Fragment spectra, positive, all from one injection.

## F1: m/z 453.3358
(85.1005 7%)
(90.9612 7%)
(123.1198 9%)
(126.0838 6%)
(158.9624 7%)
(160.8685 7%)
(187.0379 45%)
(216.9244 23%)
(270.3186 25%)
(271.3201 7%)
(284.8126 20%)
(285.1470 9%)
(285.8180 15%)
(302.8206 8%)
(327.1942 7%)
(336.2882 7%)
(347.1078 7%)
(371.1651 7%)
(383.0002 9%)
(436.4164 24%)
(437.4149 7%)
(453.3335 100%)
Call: Best ion formula, uncertain: C30H45O3+. Elutes at 541 s.

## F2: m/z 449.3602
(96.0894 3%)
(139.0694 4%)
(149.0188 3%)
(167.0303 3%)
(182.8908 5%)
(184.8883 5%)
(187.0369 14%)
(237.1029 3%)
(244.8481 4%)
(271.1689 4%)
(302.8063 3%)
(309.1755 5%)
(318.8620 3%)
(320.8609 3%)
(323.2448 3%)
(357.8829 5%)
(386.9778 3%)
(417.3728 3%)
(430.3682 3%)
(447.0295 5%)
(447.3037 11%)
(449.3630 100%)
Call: Best ion formula, uncertain: C26H50NaO4+. Another ion of the same compound would help confirm this. Elutes at 543 s.

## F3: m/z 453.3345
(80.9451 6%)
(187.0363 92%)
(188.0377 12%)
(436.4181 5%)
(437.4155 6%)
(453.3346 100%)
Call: Best ion formula, uncertain: C30H45O3+. A better scan would help confirm this. Some main peaks are unassigned, so the spectrum may be mixed. Elutes at 545 s.

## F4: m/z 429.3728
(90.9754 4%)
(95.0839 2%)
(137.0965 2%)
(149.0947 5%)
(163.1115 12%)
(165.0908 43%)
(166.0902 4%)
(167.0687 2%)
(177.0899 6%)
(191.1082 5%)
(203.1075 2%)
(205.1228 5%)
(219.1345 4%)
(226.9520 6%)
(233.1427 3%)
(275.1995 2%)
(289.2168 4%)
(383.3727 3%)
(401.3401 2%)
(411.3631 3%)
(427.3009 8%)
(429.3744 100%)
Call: Ion C29H49O2+, likely [M+H]+ of C29H48O2; structure open. Class: Prenol lipids. (p = 0.85). Elutes at 545 s.
Possible structures for C29H48O2 [M+H]+ (probability): Cc1c(C)c2c(c(C)c1O)CCC(C)(C=CCC(C)CCCC(C)CCCC(C)C)O2 0.25; Cc1c(C)c2c(c(C)c1O)CCC(C)(CCCC(C)CCCC(C)CCC1CC1C)O2 0.04; C=C(C)C(CCC(C)CCCC(C)C)CCC1(C)CCc2c(C)c(O)c(C)c(C)c2O1 0.03; not listed 0.68
Peak formulas, by exact mass: 429.3744 C29H49O2+ precursor; 411.3631 C29H47O+ loss of H2O; 401.3401 C27H45O2+ loss of C2H4; 289.2168 C19H29O2+; 275.1995 C18H27O2+; 205.1228 C13H17O2+; 203.1075 C13H15O2+; 177.0899 C11H13O2+; 165.0908 C10H13O2+; 163.1115 C11H15O+; 149.0947 C10H13O+; 137.0965 C9H13O+

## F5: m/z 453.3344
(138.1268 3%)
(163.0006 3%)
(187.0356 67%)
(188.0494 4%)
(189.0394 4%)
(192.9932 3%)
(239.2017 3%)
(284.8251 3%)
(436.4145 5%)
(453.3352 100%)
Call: Best ion formula, uncertain: C30H45O3+. A better scan would help confirm this. Elutes at 545 s.

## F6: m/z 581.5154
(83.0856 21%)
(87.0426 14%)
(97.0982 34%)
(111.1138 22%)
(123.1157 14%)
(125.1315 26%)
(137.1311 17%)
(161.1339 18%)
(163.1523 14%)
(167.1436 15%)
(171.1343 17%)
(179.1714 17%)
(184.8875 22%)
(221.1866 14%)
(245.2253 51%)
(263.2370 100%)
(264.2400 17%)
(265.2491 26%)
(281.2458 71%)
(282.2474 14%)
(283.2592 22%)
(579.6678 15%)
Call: Best ion formula, uncertain: C36H69O5+. (p = 0.83). Elutes at 546 s.
Peak formulas, by exact mass: 281.2458 C18H33O2+; 263.2370 C18H31O+; 245.2253 C18H29+; 167.1436 C11H19O+; 137.1311 C10H17+; 125.1315 C9H17+; 123.1157 C9H15+; 87.0426 C4H7O2+; 83.0856 C6H11+

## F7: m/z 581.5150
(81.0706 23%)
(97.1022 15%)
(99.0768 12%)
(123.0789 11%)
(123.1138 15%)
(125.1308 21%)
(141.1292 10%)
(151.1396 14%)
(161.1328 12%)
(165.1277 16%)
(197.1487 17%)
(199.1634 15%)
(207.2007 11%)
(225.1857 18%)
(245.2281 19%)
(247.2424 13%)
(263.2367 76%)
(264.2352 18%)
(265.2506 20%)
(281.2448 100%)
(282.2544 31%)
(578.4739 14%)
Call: Ion C36H69O5+, likely [M+H]+ of C36H68O5; structure open. Class: Fatty Acyls. (p = 0.96). Elutes at 546 s.
Possible structures for C36H68O5 [M+H]+ (probability): 12-(12-hydroxyoctadecanoyloxy)octadec-9-enoic acid, CCCCCCC(O)CCCCCCCCCCC(=O)OC(CC=CCCCCCCCC(=O)O)CCCCCC 0.24; 10-[(E)-17-carboxyheptadec-6-en-9-yl]oxyoctadecanoic acid, CCCCCC=CCC(CCCCCCCCC(=O)O)OC(CCCCCCCC)CCCCCCCCC(=O)O 0.07; [(Z,12R)-12-hydroxyoctadec-9-enoyl] 12-hydroxyoctadecanoate, CCCCCCC(O)CC=CCCCCCCCC(=O)OC(=O)CCCCCCCCCCC(O)CCCCCC 0.05; CCCCCCCCC=CCCCCCCCC(=O)OC(CCCCCCCC(=O)O)C(O)CCCCCCCC (in silico) 0.03; not listed 0.61
Peak formulas, by exact mass: 281.2448 C18H33O2+; 265.2506 C18H33O+; 263.2367 C18H31O+; 247.2424 C18H31+; 225.1857 C14H25O2+; 165.1277 C11H17O+; 161.1328 C12H17+; 97.1022 C7H13+; 81.0706 C6H9+

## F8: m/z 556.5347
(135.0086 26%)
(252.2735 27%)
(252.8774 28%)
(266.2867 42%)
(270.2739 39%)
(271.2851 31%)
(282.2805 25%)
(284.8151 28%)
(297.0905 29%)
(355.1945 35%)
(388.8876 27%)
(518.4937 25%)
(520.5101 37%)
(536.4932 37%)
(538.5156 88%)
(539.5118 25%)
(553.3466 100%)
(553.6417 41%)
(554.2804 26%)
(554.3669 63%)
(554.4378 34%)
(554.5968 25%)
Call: The ion is C34H70NO4+. A better scan would help confirm this. Elutes at 549 s.

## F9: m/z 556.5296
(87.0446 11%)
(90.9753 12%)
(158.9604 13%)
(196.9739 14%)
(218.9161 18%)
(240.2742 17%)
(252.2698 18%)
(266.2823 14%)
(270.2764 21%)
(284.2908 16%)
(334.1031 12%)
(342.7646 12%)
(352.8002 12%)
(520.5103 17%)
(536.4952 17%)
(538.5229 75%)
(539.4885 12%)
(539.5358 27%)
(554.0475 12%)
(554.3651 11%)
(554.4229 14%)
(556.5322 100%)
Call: The ion is C34H70NO4+. Elutes at 550 s.

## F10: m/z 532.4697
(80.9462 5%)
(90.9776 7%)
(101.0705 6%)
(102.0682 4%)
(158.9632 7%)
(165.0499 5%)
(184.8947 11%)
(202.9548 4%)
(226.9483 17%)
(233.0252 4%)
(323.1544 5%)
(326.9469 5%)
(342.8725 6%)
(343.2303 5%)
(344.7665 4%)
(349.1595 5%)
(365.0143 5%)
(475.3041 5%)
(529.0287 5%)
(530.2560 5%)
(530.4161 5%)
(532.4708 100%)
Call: The ion is C32H63NNaO3+. Another ion of the same compound would help confirm this. Elutes at 552 s.

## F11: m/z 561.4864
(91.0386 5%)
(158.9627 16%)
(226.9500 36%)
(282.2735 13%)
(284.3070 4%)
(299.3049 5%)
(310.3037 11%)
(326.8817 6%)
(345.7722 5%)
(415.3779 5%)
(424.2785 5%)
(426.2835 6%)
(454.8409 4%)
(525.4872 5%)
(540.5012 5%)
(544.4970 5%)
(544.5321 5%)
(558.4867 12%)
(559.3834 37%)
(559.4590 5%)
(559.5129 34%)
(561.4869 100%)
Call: Best ion formula, uncertain: C34H66NaO4+. Another ion of the same compound would help confirm this. Elutes at 553 s.

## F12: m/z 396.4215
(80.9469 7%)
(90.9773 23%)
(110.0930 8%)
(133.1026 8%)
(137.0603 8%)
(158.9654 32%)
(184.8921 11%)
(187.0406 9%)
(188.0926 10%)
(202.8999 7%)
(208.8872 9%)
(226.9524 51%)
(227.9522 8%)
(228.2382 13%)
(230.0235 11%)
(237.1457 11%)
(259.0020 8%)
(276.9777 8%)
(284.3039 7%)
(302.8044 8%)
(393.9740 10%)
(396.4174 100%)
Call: Best ion formula, uncertain: C26H54NO+. A better scan would help confirm this. Some main peaks are unassigned, so the spectrum may be mixed. Elutes at 554 s.

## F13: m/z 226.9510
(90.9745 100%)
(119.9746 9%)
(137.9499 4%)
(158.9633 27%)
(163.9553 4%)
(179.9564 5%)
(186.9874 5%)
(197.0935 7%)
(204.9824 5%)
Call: Reads as salt cluster ion (C3HO4F3Na3+). A better scan would help confirm this. (p = 0.95). Elutes at 554 s.

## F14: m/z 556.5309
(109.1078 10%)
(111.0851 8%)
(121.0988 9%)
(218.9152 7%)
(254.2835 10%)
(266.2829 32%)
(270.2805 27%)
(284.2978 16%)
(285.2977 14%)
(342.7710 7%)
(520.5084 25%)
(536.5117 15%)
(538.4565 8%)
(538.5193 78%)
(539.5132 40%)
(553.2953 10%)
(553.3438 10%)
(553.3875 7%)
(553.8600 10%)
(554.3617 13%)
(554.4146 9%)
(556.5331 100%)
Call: Probably Cer 34:0;O3, C34H69NO4, as [M+H]+. Elutes at 554 s.

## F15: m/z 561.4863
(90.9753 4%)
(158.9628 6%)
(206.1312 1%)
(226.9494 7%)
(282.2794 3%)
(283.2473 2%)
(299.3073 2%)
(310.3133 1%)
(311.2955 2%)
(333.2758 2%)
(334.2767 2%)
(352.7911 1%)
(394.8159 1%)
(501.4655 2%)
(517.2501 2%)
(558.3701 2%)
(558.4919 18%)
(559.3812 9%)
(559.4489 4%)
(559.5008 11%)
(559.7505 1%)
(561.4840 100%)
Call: The ion is C34H66NaO4+. Another ion of the same compound would help confirm this. Elutes at 555 s.

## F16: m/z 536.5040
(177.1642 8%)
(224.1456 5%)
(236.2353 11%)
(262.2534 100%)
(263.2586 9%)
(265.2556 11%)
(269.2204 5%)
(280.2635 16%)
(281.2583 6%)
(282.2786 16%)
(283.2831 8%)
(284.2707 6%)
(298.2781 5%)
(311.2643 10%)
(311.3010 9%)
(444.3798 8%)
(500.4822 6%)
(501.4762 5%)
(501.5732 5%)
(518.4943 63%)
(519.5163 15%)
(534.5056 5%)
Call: Ion C34H66NO3+, likely [M+H]+ of C34H65NO3; structure open. Class: Sphingolipids. (p = 0.98). Elutes at 555 s.
Peak formulas, by exact mass: 518.4943 C34H64NO2+ loss of H2O; 500.4822 C34H62NO+ loss of 2 H2O; 282.2786 C18H36NO+; 280.2635 C18H34NO+; 262.2534 C18H32N+; 236.2353 C16H30N+; 177.1642 C13H21+

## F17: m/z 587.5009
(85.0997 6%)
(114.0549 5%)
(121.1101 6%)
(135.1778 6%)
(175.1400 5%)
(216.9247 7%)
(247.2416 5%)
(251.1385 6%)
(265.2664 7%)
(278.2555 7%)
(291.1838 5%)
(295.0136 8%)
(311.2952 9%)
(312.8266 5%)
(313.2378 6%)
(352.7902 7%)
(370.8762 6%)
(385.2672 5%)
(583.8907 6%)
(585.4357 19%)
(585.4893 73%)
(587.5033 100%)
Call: Best ion formula, uncertain: C36H68NaO4+. A better scan would help confirm this. Elutes at 555 s.

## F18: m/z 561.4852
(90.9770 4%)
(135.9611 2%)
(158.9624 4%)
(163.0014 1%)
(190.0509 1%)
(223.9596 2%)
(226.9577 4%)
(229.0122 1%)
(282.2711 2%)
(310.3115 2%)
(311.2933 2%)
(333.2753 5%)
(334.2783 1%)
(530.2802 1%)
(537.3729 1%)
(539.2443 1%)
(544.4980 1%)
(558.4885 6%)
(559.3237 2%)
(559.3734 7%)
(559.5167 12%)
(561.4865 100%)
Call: Best ion formula, uncertain: C34H66NaO4+. Another ion of the same compound would help confirm this. Elutes at 556 s.

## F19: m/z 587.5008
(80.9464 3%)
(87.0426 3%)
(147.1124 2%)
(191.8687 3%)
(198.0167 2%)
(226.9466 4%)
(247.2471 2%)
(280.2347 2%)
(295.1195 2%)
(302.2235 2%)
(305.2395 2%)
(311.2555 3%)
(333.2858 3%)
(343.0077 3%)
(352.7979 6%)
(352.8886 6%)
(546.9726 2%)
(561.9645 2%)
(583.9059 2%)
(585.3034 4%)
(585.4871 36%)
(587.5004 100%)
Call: Best ion formula, uncertain: C36H68NaO4+. A better scan would help confirm this. Elutes at 557 s.

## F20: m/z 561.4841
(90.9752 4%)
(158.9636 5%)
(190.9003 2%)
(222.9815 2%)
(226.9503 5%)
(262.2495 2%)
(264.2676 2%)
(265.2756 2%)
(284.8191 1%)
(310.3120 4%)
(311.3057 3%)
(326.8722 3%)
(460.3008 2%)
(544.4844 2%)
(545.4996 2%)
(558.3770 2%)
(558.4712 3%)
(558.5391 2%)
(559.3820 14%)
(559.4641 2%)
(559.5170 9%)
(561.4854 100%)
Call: Best ion formula, uncertain: C34H66NaO4+. Another ion of the same compound would help confirm this. Elutes at 558 s.

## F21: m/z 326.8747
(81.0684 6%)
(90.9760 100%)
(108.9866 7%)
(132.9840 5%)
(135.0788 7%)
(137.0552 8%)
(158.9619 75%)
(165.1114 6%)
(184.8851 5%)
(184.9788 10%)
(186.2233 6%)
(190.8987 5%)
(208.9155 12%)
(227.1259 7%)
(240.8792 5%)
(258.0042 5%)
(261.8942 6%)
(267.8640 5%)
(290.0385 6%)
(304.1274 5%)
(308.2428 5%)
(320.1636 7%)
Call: Reads as salt cluster ion (C2H6O6Cl2Na4K+). (p = 0.97). Elutes at 559 s.

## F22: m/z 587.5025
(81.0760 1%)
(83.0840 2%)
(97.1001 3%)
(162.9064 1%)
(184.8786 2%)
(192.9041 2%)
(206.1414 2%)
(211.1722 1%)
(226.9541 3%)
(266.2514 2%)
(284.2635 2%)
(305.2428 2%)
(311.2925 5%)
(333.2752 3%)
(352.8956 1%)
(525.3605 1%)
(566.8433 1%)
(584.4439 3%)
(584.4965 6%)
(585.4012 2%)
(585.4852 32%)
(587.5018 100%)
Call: Best ion formula, uncertain: C36H68NaO4+. A better scan would help confirm this. Elutes at 560 s.

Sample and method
Organism: Homo sapiens
Acquired on: impact
This injection: method: C18 reverse phase, ESI positive, Maxis Impact HD; material: feces; clinical group: healthy; extract: ethanol-water (9:1); time: day 18
Data set: Malawi Legume Study
